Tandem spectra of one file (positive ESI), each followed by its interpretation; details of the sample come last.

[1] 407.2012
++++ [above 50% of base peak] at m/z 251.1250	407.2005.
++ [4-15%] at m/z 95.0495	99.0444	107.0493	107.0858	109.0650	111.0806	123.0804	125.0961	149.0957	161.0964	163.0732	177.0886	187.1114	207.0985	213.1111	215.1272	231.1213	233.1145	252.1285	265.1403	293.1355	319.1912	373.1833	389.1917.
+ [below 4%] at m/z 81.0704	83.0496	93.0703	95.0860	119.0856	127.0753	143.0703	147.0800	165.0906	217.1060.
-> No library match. No formula scored well. Precursor loses H2O to 389.1917. Low-mass fragments fit 143.0703 C7H11O3+, 119.0856 C9H11+, 111.0806 C7H11O+, 109.0650 C7H9O+, 107.0858 C8H11+, 107.0493 C7H7O+, 99.0444 C5H7O2+, 95.0860 C7H11+, 95.0495 C6H7O+, 93.0703 C7H9+, 83.0496 C5H7O+, 81.0704 C6H9+. Observed at 3.3 min.

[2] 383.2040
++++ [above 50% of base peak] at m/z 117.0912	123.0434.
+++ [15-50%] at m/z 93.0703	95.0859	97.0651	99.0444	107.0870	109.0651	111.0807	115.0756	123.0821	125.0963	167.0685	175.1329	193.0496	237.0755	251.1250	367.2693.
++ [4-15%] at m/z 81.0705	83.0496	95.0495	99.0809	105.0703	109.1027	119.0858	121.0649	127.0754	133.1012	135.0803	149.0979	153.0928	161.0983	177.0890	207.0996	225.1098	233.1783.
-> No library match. Formula candidates: C18H32NaO7+ 0.13. Low-mass fragments fit 133.1012 C10H13+, 127.0754 C7H11O2+, 121.0649 C8H9O+, 119.0858 C9H11+, 117.0912 C6H13O2+, 115.0756 C6H11O2+, 111.0807 C7H11O+, 109.0651 C7H9O+, 105.0703 C8H9+, 99.0809 C6H11O+, 99.0444 C5H7O2+, 97.0651 C6H9O+, 95.0859 C7H11+, 95.0495 C6H7O+, 93.0703 C7H9+, 83.0496 C5H7O+, 81.0705 C6H9+. Observed at 3.3 min.

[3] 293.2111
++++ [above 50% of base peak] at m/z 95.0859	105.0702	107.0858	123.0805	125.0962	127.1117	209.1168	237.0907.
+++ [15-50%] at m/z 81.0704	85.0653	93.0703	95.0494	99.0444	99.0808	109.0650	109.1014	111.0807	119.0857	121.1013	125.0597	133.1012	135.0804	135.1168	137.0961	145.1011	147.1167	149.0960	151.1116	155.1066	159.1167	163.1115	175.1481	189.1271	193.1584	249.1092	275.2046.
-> Composition C18H29O3+; not identified further. Observed at 3.3 min.
Annotated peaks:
81.0704: C6H9+
85.0653: C5H9O+
93.0703: C7H9+
95.0494: C6H7O+
95.0859: C7H11+
99.0444: C5H7O2+
99.0808: C6H11O+
105.0702: C8H9+
107.0858: C8H11+
109.0650: C7H9O+
109.1014: C8H13+
111.0807: C7H11O+
119.0857: C9H11+
121.1013: C9H13+
125.0597: C7H9O2+
127.1117: C8H15O+
133.1012: C10H13+
135.0804: C9H11O+
135.1168: C10H15+
137.0961: C9H13O+
145.1011: C11H13+
147.1167: C11H15+
149.0960: C10H13O+
151.1116: C10H15O+
155.1066: C9H15O2+
159.1167: C12H15+
163.1115: C11H15O+
175.1481: C13H19+
189.1271: C13H17O+
193.1584: C13H21O+
209.1168: C12H17O3+ loss of C6H12

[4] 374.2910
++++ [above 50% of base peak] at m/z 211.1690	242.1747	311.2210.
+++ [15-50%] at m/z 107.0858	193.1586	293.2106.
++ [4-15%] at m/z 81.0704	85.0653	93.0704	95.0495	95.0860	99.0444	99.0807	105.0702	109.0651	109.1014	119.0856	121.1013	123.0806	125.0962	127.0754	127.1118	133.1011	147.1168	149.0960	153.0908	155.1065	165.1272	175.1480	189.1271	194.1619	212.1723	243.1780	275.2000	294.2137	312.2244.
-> Tentative composition C20H40NO5+. Observed at 3.3 min.
Annotated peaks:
81.0704: C6H9+
85.0653: C5H9O+
93.0704: C7H9+
95.0495: C6H7O+
95.0860: C7H11+
99.0444: C5H7O2+
99.0807: C6H11O+
105.0702: C8H9+
107.0858: C8H11+
109.0651: C7H9O+
109.1014: C8H13+
119.0856: C9H11+
121.1013: C9H13+
127.0754: C7H11O2+
127.1118: C8H15O+
133.1011: C10H13+
147.1168: C11H15+
149.0960: C10H13O+
153.0908: C9H13O2+
155.1065: C9H15O2+
165.1272: C11H17O+
175.1480: C13H19+
189.1271: C13H17O+
193.1586: C13H21O+
211.1690: C13H23O2+
242.1747: C13H24NO3+
275.2000: C18H27O2+ loss of C2H13NO3
293.2106: C18H29O3+ loss of C2H11NO2
311.2210: C18H31O4+ loss of C2H9NO

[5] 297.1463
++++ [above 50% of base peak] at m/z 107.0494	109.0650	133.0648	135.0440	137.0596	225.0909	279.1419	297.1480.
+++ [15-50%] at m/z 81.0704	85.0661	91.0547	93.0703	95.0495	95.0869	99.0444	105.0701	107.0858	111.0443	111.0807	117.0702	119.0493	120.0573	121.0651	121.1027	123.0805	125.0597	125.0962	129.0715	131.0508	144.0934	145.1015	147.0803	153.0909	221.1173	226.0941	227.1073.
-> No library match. No formula scored well. Low-mass fragments fit 145.1015 C11H13+, 121.0651 C8H9O+, 117.0702 C9H9+, 111.0807 C7H11O+, 111.0443 C6H7O2+, 109.0650 C7H9O+, 107.0858 C8H11+, 107.0494 C7H7O+, 105.0701 C8H9+, 99.0444 C5H7O2+, 95.0495 C6H7O+, 93.0703 C7H9+, 91.0547 C7H7+, 81.0704 C6H9+. Often a marker: 91.0547 (benzyl or tropylium); isomers are possible. Observed at 3.3 min.

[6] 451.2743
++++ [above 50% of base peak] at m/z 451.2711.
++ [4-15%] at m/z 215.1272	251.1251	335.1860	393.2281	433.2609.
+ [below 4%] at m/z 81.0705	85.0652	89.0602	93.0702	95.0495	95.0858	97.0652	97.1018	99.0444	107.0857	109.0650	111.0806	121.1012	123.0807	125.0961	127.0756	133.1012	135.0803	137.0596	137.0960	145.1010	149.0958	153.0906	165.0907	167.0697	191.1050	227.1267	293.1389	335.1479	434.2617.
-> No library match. No formula scored well. Low-mass fragments fit 145.1010 C11H13+, 133.1012 C10H13+, 127.0756 C7H11O2+, 121.1012 C9H13+, 111.0806 C7H11O+, 109.0650 C7H9O+, 107.0857 C8H11+, 99.0444 C5H7O2+, 97.1018 C7H13+, 97.0652 C6H9O+, 95.0858 C7H11+, 95.0495 C6H7O+, 93.0702 C7H9+, 89.0602 C4H9O2+, 85.0652 C5H9O+, 81.0705 C6H9+. Often a marker: 89.0602 (polyethylene glycol unit); isomers are possible. Observed at 3.3 min.

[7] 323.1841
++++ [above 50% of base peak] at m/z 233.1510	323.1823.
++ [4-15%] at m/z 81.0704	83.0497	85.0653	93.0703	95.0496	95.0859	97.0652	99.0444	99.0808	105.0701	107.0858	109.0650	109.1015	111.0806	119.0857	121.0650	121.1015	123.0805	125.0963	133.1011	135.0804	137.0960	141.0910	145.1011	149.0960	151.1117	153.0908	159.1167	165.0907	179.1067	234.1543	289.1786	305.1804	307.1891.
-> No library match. No formula scored well. Low-mass fragments fit 159.1167 C12H15+, 145.1011 C11H13+, 141.0910 C8H13O2+, 133.1011 C10H13+, 121.1015 C9H13+, 121.0650 C8H9O+, 119.0857 C9H11+, 111.0806 C7H11O+, 109.1015 C8H13+, 109.0650 C7H9O+, 107.0858 C8H11+, 105.0701 C8H9+, 99.0808 C6H11O+, 99.0444 C5H7O2+, 97.0652 C6H9O+, 95.0859 C7H11+, 95.0496 C6H7O+, 93.0703 C7H9+, 85.0653 C5H9O+, 83.0497 C5H7O+, 81.0704 C6H9+. Observed at 3.4 min.

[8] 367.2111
++++ [above 50% of base peak] at m/z 99.0444	367.2095.
+++ [15-50%] at m/z 81.0705	93.0703	95.0495	95.0859	97.0652	99.0808	107.0858	109.0650	123.0434	123.0806	125.0597	125.0962	137.0960	165.0907	183.1016	267.1565.
++ [4-15%] at m/z 83.0497	85.0662	101.0601	105.0701	109.1015	111.0807	119.0871	121.1013	127.0754	133.1012	135.0806	145.1030	147.0802	147.1168	149.0960	155.1087	225.1101	349.2072.
-> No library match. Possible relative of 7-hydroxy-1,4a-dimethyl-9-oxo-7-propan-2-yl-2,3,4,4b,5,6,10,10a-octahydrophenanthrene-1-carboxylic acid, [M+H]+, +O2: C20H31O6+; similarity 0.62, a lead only. Formula candidates: C20H31O6+ 0.82. If C20H31O6+: peaks explained: 183.1016 C10H15O3+, 165.0907 C10H13O2+, 149.0960 C10H13O+, 147.1168 C11H15+, 147.0802 C10H11O+, 137.0960 C9H13O+, 135.0806 C9H11O+, 133.1012 C10H13+, 127.0754 C7H11O2+, 125.0597 C7H9O2+, 123.0434 C7H7O2+, 121.1013 C9H13+, 111.0807 C7H11O+, 109.1015 C8H13+, 109.0650 C7H9O+, 107.0858 C8H11+, 105.0701 C8H9+, 101.0601 C5H9O2+, 99.0808 C6H11O+, 99.0444 C5H7O2+, 97.0652 C6H9O+, 95.0859 C7H11+, 95.0495 C6H7O+, 93.0703 C7H9+, 83.0497 C5H7O+, 81.0705 C6H9+. Observed at 3.4 min.

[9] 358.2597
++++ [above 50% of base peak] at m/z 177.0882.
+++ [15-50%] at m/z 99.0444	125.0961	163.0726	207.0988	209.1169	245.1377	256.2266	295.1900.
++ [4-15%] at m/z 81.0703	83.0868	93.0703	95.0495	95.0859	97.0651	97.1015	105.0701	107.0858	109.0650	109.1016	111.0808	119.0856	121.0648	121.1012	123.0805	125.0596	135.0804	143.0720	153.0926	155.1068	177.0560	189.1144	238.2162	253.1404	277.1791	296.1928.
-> Tentative composition C19H36NO5+. A better scan would help confirm this. Some main peaks are unassigned, so the spectrum may be mixed. Observed at 3.4 min.

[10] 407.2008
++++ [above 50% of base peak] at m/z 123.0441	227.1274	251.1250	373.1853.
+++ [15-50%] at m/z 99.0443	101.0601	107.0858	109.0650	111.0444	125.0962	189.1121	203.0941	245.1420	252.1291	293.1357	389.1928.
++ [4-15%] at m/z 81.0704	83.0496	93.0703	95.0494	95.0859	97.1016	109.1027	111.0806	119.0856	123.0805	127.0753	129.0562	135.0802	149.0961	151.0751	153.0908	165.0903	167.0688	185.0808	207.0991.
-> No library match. No formula scored well. Low-mass fragments fit 149.0961 C10H13O+, 123.0441 C7H7O2+, 119.0856 C9H11+, 111.0806 C7H11O+, 111.0444 C6H7O2+, 109.0650 C7H9O+, 107.0858 C8H11+, 101.0601 C5H9O2+, 99.0443 C5H7O2+, 97.1016 C7H13+, 95.0859 C7H11+, 95.0494 C6H7O+, 93.0703 C7H9+, 83.0496 C5H7O+, 81.0704 C6H9+. Observed at 3.4 min.

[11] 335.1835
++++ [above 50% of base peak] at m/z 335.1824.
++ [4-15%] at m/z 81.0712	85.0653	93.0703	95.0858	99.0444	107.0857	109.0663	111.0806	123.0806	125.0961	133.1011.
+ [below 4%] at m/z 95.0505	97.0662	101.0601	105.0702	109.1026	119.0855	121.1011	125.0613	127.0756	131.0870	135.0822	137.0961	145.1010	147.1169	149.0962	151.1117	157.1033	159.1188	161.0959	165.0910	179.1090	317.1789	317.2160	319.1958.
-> Likely formula C17H28O5 ([M+Na]+, ion C17H28NaO5+). A better scan would help confirm this. Observed at 3.4 min.
Annotated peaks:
85.0653: C5H9O+
93.0703: C7H9+
95.0858: C7H11+
99.0444: C5H7O2+
101.0601: C5H9O2+
105.0702: C8H9+
107.0857: C8H11+
111.0806: C7H11O+
119.0855: C9H11+
121.1011: C9H13+
127.0756: C7H11O2+
133.1011: C10H13+
137.0961: C9H13O+
145.1010: C11H13+
147.1169: C11H15+
149.0962: C10H13O+
151.1117: C10H15O+
161.0959: C11H13O+
165.0910: C10H13O2+
335.1824: C17H28NaO5+ precursor

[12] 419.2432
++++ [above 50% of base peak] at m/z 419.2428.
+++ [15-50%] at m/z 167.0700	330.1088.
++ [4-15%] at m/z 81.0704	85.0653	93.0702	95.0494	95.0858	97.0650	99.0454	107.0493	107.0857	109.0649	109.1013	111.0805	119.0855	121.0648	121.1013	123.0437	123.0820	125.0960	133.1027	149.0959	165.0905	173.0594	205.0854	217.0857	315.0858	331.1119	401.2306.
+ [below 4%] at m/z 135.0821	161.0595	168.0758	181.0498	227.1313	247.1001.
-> Tentative composition C24H35O6+. A better scan would help confirm this. Observed at 3.4 min.
Annotated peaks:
81.0704: C6H9+
85.0653: C5H9O+
93.0702: C7H9+
95.0494: C6H7O+
95.0858: C7H11+
97.0650: C6H9O+
107.0493: C7H7O+
107.0857: C8H11+
109.0649: C7H9O+
109.1013: C8H13+
111.0805: C7H11O+
119.0855: C9H11+
121.0648: C8H9O+
121.1013: C9H13+
123.0437: C7H7O2+
149.0959: C10H13O+
161.0595: C10H9O2+
165.0905: C10H13O2+
167.0700: C9H11O3+
173.0594: C11H9O2+
181.0498: C9H9O4+
205.0854: C12H13O3+
217.0857: C13H13O3+
401.2306: C24H33O5+ loss of H2O
419.2428: C24H35O6+ precursor

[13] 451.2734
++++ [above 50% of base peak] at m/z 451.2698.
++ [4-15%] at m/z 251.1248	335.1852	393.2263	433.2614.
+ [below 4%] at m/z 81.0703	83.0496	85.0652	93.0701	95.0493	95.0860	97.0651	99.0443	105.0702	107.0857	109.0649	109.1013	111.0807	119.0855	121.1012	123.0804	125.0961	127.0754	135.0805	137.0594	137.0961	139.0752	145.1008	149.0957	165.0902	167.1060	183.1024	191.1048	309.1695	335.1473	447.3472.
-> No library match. No formula scored well. Low-mass fragments fit 145.1008 C11H13+, 137.0961 C9H13O+, 135.0805 C9H11O+, 127.0754 C7H11O2+, 121.1012 C9H13+, 119.0855 C9H11+, 111.0807 C7H11O+, 109.1013 C8H13+, 109.0649 C7H9O+, 107.0857 C8H11+, 105.0702 C8H9+, 99.0443 C5H7O2+, 97.0651 C6H9O+, 95.0860 C7H11+, 95.0493 C6H7O+, 93.0701 C7H9+, 85.0652 C5H9O+, 83.0496 C5H7O+, 81.0703 C6H9+. Observed at 3.4 min.

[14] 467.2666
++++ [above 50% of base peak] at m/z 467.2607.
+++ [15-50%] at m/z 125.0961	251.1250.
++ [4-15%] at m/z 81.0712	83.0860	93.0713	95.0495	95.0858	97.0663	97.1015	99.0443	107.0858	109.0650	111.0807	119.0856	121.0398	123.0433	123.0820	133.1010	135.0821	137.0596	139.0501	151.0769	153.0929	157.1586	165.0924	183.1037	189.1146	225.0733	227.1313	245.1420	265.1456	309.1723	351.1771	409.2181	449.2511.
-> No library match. No formula scored well. Low-mass fragments fit 139.0501 C6H7N2O2+, 133.1010 C10H13+, 119.0856 C9H11+, 111.0807 C7H11O+, 109.0650 C7H9O+, 107.0858 C8H11+, 99.0443 C5H7O2+, 97.1015 C7H13+, 95.0858 C7H11+, 95.0495 C6H7O+, 83.0860 C6H11+. Observed at 3.5 min.

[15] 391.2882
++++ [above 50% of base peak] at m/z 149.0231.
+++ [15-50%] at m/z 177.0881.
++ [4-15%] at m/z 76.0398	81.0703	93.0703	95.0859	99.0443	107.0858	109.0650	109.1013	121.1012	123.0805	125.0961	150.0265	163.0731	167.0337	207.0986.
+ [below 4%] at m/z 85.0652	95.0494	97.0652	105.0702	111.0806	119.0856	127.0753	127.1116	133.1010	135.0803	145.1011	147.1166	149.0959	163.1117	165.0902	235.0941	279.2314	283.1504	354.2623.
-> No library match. No formula scored well. Low-mass fragments fit 121.1012 C9H13+, 107.0858 C8H11+, 95.0859 C7H11+, 81.0703 C6H9+. Observed at 3.5 min.

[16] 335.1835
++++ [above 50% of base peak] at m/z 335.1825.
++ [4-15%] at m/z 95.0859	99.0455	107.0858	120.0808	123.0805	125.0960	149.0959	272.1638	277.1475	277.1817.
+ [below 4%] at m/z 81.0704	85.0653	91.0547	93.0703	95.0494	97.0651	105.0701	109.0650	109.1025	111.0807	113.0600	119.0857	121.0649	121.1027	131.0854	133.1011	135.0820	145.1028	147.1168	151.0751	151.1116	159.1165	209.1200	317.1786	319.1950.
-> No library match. No formula scored well. Low-mass fragments fit 159.1165 C12H15+, 147.1168 C11H15+, 133.1011 C10H13+, 131.0854 C10H11+, 121.0649 C8H9O+, 120.0808 C8H10N+, 119.0857 C9H11+, 113.0600 C6H9O2+, 111.0807 C7H11O+, 109.0650 C7H9O+, 107.0858 C8H11+, 105.0701 C8H9+, 97.0651 C6H9O+, 95.0859 C7H11+, 95.0494 C6H7O+, 93.0703 C7H9+, 91.0547 C7H7+, 85.0653 C5H9O+, 81.0704 C6H9+. Often a marker: 120.0808 (phenylalanine immonium), 91.0547 (benzyl or tropylium); isomers are possible. Observed at 3.5 min.

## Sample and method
Listed for the study as a whole: Homo sapiens, environmental samples
MS platform: Orbitrap (Q-Exactive)
Study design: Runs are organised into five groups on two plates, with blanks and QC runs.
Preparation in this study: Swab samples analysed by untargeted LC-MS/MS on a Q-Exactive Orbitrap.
Material: swab
